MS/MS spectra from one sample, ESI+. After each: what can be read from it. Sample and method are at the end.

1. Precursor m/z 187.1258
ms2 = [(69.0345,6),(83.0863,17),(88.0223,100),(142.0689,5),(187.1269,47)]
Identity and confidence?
Low-mass fragments fit 83.0863 C6H11+. No confident formula. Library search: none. RT = 3.8 min

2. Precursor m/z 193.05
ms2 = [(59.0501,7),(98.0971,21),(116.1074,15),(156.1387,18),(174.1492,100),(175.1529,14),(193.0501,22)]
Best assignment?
Low-mass fragments fit 59.0501 C3H7O+. No confident formula. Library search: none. RT = 3.8 min

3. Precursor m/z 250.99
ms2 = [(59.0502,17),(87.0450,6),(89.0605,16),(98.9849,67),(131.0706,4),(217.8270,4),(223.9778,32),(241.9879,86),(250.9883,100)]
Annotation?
Likely inorganic or metal-containing ion. Estimated probability 0.80. RT = 3.9 min

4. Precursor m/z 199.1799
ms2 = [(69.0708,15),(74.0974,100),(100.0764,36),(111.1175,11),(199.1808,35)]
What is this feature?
Low-mass fragments fit 111.1175 C8H15+, 100.0764 C5H10NO+, 74.0974 C4H12N+, 69.0708 C5H9+. No confident formula. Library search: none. RT = 4.0 min

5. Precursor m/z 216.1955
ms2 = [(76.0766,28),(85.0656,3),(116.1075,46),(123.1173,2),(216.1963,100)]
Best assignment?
Low-mass fragments fit 85.0656 C5H9O+, 76.0766 C3H10NO+. No confident formula. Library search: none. RT = 4.0 min

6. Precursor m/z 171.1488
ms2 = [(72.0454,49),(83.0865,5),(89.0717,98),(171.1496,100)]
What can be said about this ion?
Low-mass fragments fit 89.0717 C3H9N2O+, 83.0865 C6H11+, 72.0454 C3H6NO+. No confident formula. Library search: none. RT = 4.0 min

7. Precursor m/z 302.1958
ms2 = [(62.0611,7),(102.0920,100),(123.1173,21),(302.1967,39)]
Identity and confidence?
Low-mass fragments fit 123.1173 C9H15+, 62.0611 C2H8NO+. No confident formula. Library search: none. RT = 4.0 min

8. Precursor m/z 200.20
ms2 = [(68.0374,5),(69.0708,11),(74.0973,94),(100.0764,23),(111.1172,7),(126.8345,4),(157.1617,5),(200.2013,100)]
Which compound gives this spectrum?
Low-mass fragments fit 111.1172 C8H15+, 100.0764 C5H10NO+, 74.0973 C4H12N+, 69.0708 C5H9+. No confident formula. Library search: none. RT = 4.1 min

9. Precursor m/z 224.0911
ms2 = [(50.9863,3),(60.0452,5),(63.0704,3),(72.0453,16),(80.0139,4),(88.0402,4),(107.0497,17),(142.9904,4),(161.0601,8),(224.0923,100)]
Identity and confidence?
Low-mass fragments fit 88.0402 C3H6NO2+, 80.0139 C4H2NO+, 72.0453 C3H6NO+, 60.0452 C2H6NO+. No confident formula. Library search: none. RT = 4.1 min

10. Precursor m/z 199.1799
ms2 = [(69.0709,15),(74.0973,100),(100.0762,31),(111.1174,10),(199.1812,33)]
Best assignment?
Low-mass fragments fit 111.1174 C8H15+, 74.0973 C4H12N+, 69.0709 C5H9+. No confident formula. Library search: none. RT = 4.1 min

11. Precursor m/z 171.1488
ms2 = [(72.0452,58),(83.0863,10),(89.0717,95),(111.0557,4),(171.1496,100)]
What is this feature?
Low-mass fragments fit 89.0717 C3H9N2O+, 83.0863 C6H11+, 72.0452 C3H6NO+. No confident formula. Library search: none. RT = 4.2 min

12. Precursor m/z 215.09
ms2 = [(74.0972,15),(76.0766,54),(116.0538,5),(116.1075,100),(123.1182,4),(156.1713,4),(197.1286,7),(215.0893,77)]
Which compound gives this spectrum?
Low-mass fragments fit 76.0766 C3H10NO+. No confident formula. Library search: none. RT = 4.2 min

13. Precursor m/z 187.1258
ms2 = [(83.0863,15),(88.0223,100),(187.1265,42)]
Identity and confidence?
Low-mass fragments fit 83.0863 C6H11+. No confident formula. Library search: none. RT = 4.2 min

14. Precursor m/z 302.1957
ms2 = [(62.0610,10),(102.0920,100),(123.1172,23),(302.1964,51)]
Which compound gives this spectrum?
Low-mass fragments fit 123.1172 C9H15+, 62.0610 C2H8NO+. No confident formula. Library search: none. RT = 4.2 min

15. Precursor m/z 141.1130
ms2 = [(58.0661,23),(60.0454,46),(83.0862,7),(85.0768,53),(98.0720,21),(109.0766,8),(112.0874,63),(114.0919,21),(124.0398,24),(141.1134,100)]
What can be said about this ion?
Low-mass fragments fit 109.0766 C6H9N2+, 85.0768 C4H9N2+, 58.0661 C3H8N+. No confident formula. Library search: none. RT = 4.2 min

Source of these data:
Species: Mesorhizobium_sp
Acquired on: Q Exactive
Preparation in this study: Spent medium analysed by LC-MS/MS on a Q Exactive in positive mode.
Material: spent medium
Treatment: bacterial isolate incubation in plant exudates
Strain: URHA0056
Method: Q Exactive, positive mode, LC-MS/MS
Study: Avena isolates exudates uptake
